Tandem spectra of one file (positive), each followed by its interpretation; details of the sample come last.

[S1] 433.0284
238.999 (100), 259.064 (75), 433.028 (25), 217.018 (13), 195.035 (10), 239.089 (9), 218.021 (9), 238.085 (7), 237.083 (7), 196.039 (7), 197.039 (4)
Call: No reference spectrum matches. Tentative formulas, best first: C11H16N4NaO9P2+ (97% of fragment height). tR 11.2 min.

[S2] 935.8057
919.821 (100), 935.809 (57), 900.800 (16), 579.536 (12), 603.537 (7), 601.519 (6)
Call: Tentative composition C61H107O6+. A better scan would help confirm this. Some main peaks are unassigned, so the spectrum may be mixed. tR 10.6 min.

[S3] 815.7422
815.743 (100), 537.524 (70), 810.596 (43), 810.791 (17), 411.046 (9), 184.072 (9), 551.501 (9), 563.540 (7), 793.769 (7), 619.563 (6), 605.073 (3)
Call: Tentative composition C51H100NaO5+. tR 10.9 min.
Fragment ions: 537.524 C35H69O3+; 619.563 C38H76NaO4+; 815.743 C51H100NaO5+ precursor

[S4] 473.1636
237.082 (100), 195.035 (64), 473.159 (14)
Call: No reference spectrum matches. Tentative formulas, best first: C25H31O5P2+ (83% of fragment height). tR 12.4 min.

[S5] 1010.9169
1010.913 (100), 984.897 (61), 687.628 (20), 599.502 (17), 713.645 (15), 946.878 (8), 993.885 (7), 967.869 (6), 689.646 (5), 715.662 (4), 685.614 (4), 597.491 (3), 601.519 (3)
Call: Tentative composition C65H120NO6+. A better scan would help confirm this. tR 11.2 min.
Fragment ions: 597.491 C39H65O4+; 599.502 C39H67O4+; 601.519 C39H69O4+; 685.614 C45H81O4+; 687.628 C45H83O4+; 689.646 C45H85O4+; 713.645 C47H85O4+; 715.662 C47H87O4+; 946.878 C60H116NO6+; 967.869 C63H115O6+; 984.897 C63H118NO6+; 993.885 C65H117O6+; 1010.913 C65H120NO6+ precursor

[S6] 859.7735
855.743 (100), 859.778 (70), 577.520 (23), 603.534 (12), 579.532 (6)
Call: Ion formula C55H103O6+; adduct and structure open. A better scan would help confirm this. tR 10.6 min.

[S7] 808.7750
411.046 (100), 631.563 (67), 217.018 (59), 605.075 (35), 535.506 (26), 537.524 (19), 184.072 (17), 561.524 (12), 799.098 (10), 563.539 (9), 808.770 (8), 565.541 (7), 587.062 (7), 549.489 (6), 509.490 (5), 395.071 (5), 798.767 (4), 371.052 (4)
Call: Ion formula C51H102NO5+; adduct and structure open. tR 10.7 min.

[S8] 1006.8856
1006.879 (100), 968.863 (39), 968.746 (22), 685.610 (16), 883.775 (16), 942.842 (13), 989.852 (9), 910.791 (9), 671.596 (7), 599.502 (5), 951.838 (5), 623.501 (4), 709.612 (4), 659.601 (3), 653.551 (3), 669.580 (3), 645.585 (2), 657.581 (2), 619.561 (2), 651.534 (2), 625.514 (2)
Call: Ion formula C65H116NO6+; adduct and structure open. Likely class: Glycerolipids. A better scan would help confirm this. tR 10.8 min.
Fragment ions: 599.502 C39H67O4+; 623.501 C41H67O4+; 651.534 C43H71O4+; 653.551 C43H73O4+; 657.581 C43H77O4+; 669.580 C44H77O4+; 671.596 C44H79O4+; 685.610 C45H81O4+; 709.612 C47H81O4+; 883.775 C57H103O6+; 910.791 C58H104NO6+; 942.842 C64H110O4+•; 951.838 C62H111O6+; 968.863 C62H114NO6+; 989.852 C65H113O6+; 1006.879 C65H116NO6+ precursor

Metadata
Species: Rattus norvegicus
Preparation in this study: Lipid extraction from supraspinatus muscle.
Health: rotator cuff tear
Material: supraspinatus muscle
Time: 0 days after surgery
Setting: right shoulder
Study: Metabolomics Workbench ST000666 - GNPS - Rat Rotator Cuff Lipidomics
